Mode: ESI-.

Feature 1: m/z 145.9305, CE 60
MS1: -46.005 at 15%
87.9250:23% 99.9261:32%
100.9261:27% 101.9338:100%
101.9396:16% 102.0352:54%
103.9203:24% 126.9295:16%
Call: Reads as inorganic or metal-containing ion. Confidence 0.80. RT = 4.6 min

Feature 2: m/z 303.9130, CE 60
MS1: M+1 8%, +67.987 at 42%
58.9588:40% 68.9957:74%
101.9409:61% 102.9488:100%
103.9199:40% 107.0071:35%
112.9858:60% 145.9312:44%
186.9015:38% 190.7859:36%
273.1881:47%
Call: Reads as inorganic or metal-containing ion. Confidence 0.65. RT = 4.7 min

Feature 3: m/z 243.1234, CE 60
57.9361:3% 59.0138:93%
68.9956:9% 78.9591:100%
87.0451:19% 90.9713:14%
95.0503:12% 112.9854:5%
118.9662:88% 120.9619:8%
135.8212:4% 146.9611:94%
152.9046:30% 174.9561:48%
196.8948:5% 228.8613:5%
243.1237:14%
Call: Tentative composition C12H19O5-. This ion alone may not settle the call. Much of the strong signal is not assigned to this ion. The spectrum may be mixed. RT = 4.7 min

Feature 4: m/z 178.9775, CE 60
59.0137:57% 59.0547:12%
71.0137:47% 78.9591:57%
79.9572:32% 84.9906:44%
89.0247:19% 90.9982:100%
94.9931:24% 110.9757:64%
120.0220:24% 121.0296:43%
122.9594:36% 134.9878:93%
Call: Neutral losses: CO2 to 134.9878. RT = 4.7 min

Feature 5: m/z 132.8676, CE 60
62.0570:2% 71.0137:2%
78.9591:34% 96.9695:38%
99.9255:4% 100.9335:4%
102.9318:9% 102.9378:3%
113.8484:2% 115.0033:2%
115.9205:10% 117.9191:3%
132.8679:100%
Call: Unassigned. RT = 4.8 min

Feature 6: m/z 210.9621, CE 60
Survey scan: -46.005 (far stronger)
62.9642:3% 68.9957:100% [CH2NaO2-]
78.9591:36% [O3P-] 112.9856:38% [C2H2NaO4- loss of H3PO4]
116.8974:9% 116.9296:4%
120.9545:13% 164.9446:8%
Call: Tentative composition C2H5NaO8P-. This ion alone may not settle the call. Confidence 0.85. RT = 4.8 min

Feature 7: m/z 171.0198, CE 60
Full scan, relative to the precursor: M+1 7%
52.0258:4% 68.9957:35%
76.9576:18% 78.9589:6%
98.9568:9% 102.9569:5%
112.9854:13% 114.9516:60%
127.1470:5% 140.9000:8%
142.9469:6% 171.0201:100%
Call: Ion formula C9H3N2O2-; adduct and structure open. May be an in-source fragment. Much of the strong signal is not assigned to this ion. RT = 4.9 min

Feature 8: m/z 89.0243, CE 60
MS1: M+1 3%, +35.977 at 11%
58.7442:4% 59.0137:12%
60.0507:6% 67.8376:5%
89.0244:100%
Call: Ion formula C3H5O3-; adduct and structure open. A better scan would help confirm this. RT = 4.9 min

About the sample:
MS platform: Thermo Q Exactive Orbitrap
Material: salicylic acid, abscisic acid, jasmonic acid, hydroxytyrosol mix
Method: negative mode
Run type: standard
Sample: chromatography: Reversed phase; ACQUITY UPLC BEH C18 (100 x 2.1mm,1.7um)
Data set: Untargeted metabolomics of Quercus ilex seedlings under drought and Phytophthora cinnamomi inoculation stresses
